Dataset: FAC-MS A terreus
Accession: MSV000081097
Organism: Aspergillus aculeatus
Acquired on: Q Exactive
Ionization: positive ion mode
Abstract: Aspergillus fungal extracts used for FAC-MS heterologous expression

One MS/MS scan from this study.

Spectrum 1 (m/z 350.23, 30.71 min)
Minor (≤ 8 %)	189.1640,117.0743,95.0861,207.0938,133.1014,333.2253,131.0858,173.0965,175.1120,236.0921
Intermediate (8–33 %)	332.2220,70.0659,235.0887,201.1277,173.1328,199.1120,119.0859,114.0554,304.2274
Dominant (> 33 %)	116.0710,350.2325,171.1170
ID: Small ions: 133.1014 C10H13+, 131.0858 C10H11+, 119.0859 C9H11+, 116.0710 C5H10NO2+, 114.0554 C5H8NO2+, 95.0861 C7H11+, 70.0659 C4H8N+. Commonly read as 70.0659 (proline immonium), though other structures fit. Formula: undetermined. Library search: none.
